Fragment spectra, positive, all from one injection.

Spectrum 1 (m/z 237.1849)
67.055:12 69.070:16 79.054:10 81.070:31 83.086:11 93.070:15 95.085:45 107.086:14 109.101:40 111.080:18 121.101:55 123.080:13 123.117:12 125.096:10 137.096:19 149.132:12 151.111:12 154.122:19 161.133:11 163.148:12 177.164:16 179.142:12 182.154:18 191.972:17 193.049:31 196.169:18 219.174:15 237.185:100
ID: Ion C15H25O2+, likely [M+H]+ of C15H24O2; structure open. Observed at 143 s.
Peak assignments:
  237.185: C15H25O2+ precursor
  219.174: C15H23O+
  179.142: C12H19O+
  177.164: C13H21+
  163.148: C12H19+
  161.133: C12H17+
  149.132: C11H17+
  137.096: C9H13O+
  125.096: C8H13O+
  123.117: C9H15+
  123.080: C8H11O+
  121.101: C9H13+
  111.080: C7H11O+
  109.101: C8H13+
  107.086: C8H11+
  95.085: C7H11+
  93.070: C7H9+
  83.086: C6H11+
  81.070: C6H9+
  79.054: C6H7+
  69.070: C5H9+
  67.055: C5H7+

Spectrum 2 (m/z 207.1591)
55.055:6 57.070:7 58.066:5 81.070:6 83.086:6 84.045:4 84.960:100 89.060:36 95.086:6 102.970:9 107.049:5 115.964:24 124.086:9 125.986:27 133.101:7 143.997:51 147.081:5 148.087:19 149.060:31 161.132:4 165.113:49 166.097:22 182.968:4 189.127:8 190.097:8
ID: Ion formula probably C10H23O4+. The call may need more than this one scan. Some main peaks are unassigned, so the spectrum may be mixed. Observed at 125 s.

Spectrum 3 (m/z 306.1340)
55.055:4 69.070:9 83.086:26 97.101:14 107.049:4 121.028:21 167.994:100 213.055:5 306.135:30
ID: Formula: undetermined. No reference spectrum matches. Observed at 136 s.

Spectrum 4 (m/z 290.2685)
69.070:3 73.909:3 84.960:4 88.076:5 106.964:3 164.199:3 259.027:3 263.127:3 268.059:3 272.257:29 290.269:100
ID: Ion C16H36NO3+, likely [M+H]+ of C16H35NO3; structure open. Observed at 124 s.

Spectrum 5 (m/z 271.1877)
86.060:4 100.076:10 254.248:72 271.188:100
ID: The ion is C13H28NaO4+. This ion alone may not settle the call. Observed at 140 s.

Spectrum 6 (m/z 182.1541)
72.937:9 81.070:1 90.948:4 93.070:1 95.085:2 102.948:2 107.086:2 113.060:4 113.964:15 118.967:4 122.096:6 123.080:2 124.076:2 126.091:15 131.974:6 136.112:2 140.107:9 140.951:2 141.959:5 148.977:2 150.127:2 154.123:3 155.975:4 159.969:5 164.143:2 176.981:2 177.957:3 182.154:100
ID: Ion C11H20NO+, likely [M+H]+ of C11H19NO; structure open. Observed at 125 s.

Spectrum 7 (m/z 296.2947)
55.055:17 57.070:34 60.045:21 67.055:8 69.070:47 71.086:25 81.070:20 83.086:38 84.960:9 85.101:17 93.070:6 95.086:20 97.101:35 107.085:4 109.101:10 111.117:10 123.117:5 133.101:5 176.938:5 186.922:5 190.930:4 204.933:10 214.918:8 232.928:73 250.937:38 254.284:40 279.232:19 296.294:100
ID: Ion formula probably C19H38NO+. The call may need more than this one scan. Observed at 133 s.
Peak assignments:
  296.294: C19H38NO+ precursor
  254.284: C17H36N+
  133.101: C10H13+
  123.117: C9H15+
  111.117: C8H15+
  109.101: C8H13+
  107.085: C8H11+
  97.101: C7H13+
  95.086: C7H11+
  93.070: C7H9+
  85.101: C6H13+
  83.086: C6H11+
  81.070: C6H9+
  71.086: C5H11+
  69.070: C5H9+
  67.055: C5H7+
  60.045: C2H6NO+
  57.070: C4H9+
  55.055: C4H7+

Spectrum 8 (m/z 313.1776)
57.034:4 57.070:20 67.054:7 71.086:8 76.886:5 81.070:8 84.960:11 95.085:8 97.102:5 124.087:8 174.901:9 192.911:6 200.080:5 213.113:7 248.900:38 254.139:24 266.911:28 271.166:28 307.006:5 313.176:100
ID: Mass differences fit C2H2O to 271.166. Formula: undetermined. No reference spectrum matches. Observed at 122 s.

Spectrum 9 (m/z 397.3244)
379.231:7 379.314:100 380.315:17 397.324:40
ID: Mass differences fit H2O to 379.314. Formula candidates: C23H45N2OS+, score 0.22. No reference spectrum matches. Observed at 141 s.

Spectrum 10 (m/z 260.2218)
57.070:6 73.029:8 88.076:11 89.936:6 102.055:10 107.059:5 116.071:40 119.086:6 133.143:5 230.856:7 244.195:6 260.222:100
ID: Ion C14H30NO3+, likely [M+H]+ of C14H29NO3; structure open. Observed at 134 s.
Chance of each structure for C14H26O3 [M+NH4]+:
  3-oxotetradecanoic acid, CCCCCCCCCCCC(=O)CC(=O)O 13%
  none of these 87%
Peak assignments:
  260.222: C14H30NO3+ precursor
  119.086: C9H11+
  116.071: C5H10NO2+
  102.055: C4H8NO2+
  88.076: C4H10NO+
  73.029: C3H5O2+
  57.070: C4H9+

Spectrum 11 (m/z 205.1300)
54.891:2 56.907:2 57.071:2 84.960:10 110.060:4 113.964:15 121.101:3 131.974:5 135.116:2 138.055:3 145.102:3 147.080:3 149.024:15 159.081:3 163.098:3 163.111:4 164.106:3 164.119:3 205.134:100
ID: Formula: undetermined. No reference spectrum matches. Observed at 124 s.

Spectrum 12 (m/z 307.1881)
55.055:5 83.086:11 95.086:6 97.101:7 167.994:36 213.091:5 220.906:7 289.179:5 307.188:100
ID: Mass differences fit H2O to 289.179. Formula: undetermined. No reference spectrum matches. Observed at 134 s.

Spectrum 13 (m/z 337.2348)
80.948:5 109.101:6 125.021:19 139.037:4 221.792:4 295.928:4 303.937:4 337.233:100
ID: Ion formula probably C18H34NaO4+. Observed at 134 s.
Chance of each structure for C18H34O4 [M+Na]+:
  17-methoxy-17-oxoheptadecanoic acid, COC(=O)CCCCCCCCCCCCCCCC(=O)O 12%
  Octadecanedioic acid, O=C(O)CCCCCCCCCCCCCCCCC(=O)O 4%
  18-hydroxy-(9,10)-epoxy-octadecanoate, O=C(O)CCCCCCCC1OC1CCCCCCCCO 4%
  none of these 80%
Peak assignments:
  337.233: C18H34NaO4+ precursor
  139.037: C5H8NaO3+
  125.021: C4H6NaO3+
  109.101: C8H13+

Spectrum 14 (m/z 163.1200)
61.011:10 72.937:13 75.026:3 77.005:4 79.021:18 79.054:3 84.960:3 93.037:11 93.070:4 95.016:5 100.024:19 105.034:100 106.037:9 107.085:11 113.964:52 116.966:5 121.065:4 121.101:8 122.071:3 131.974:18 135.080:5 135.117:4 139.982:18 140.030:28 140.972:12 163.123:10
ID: Formula: undetermined. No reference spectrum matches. Observed at 128 s.

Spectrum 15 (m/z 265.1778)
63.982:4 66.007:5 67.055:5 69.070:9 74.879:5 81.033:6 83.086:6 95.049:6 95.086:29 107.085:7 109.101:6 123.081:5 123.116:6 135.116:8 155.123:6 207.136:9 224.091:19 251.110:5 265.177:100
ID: Ion formula probably C14H26NaO3+. This ion alone may not settle the call. Observed at 136 s.
Peak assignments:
  265.177: C14H26NaO3+ precursor
  207.136: C11H20NaO2+
  135.116: C10H15+
  123.116: C9H15+
  123.081: C8H11O+
  109.101: C8H13+
  107.085: C8H11+
  95.086: C7H11+
  95.049: C6H7O+
  83.086: C6H11+
  81.033: C5H5O+
  69.070: C5H9+
  67.055: C5H7+

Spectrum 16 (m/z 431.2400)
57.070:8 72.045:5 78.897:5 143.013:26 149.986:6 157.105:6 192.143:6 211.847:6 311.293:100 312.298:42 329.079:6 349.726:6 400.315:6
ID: Formula: undetermined. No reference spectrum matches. Observed at 141 s.

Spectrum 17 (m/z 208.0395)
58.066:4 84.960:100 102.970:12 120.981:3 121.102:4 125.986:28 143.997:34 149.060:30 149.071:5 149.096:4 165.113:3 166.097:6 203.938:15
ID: Reads as inorganic or metal-containing ion. Observed at 123 s.

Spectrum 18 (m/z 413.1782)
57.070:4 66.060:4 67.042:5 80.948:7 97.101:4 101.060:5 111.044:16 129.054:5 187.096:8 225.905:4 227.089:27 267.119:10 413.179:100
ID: Ion C18H30NaO9+, likely [M+Na]+ of C18H30O9; structure open. This scan alone may not settle the call. Observed at 130 s.
Peak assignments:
  413.179: C18H30NaO9+ precursor
  227.089: C9H16NaO5+
  187.096: C9H15O4+
  129.054: C6H9O3+
  111.044: C6H7O2+
  101.060: C5H9O2+
  97.101: C7H13+
  57.070: C4H9+

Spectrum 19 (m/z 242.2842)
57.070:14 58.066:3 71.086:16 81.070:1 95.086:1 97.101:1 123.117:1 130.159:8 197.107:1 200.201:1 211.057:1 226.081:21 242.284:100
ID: The ion is C16H36N+. Likely class: Organonitrogen compounds. Observed at 143 s.
Peak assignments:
  242.284: C16H36N+ precursor
  130.159: C8H20N+
  71.086: C5H11+
  58.066: C3H8N+
  57.070: C4H9+

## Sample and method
MS platform: Q Exactive
Run type: blank
Data set: ABX 3D Mouse Plates 22-28
Tags: 3DMouse
